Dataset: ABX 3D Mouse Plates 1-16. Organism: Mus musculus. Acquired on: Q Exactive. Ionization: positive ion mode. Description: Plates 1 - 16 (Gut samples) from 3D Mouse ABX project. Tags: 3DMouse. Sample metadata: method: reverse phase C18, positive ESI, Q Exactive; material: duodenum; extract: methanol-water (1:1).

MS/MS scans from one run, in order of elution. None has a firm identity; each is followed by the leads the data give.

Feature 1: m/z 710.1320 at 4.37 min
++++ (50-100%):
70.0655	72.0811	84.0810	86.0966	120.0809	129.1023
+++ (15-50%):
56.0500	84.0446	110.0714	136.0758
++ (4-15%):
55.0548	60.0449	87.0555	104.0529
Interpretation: By mass alone: 136.0758 C8H10NO+, 120.0809 C8H10N+, 110.0714 C5H8N3+, 87.0555 C3H7N2O+, 86.0966 C5H12N+, 84.0810 C5H10N+, 84.0446 C4H6NO+, 72.0811 C4H10N+, 70.0655 C4H8N+, 60.0449 C2H6NO+, 56.0500 C3H6N+, 55.0548 C4H7+. Possible markers: 136.0758 (tyrosine immonium), 120.0809 (phenylalanine immonium), 110.0714 (histidine immonium). Formula candidates: C29H32N3O14S2+ (100% of fragment height). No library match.

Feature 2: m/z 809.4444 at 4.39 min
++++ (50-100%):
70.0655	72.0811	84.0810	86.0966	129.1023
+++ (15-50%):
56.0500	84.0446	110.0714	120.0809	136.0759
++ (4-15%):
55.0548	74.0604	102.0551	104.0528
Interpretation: By mass alone: 136.0759 C8H10NO+, 120.0809 C8H10N+, 110.0714 C5H8N3+, 102.0551 C4H8NO2+, 86.0966 C5H12N+, 84.0810 C5H10N+, 84.0446 C4H6NO+, 74.0604 C3H8NO+, 72.0811 C4H10N+, 70.0655 C4H8N+, 56.0500 C3H6N+, 55.0548 C4H7+. Possible markers: 136.0759 (tyrosine immonium), 120.0809 (phenylalanine immonium), 110.0714 (histidine immonium). No formula scored well. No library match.

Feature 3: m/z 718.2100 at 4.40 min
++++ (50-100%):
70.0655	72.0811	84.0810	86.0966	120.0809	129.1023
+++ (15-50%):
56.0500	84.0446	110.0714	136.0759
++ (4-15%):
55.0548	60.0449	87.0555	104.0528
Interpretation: By mass alone: 136.0759 C8H10NO+, 120.0809 C8H10N+, 110.0714 C5H8N3+, 87.0555 C3H7N2O+, 86.0966 C5H12N+, 84.0810 C5H10N+, 84.0446 C4H6NO+, 72.0811 C4H10N+, 70.0655 C4H8N+, 60.0449 C2H6NO+, 56.0500 C3H6N+, 55.0548 C4H7+. Possible markers: 136.0759 (tyrosine immonium), 120.0809 (phenylalanine immonium), 110.0714 (histidine immonium). Formula candidates: C32H36N3O16+ (91% of fragment height). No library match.
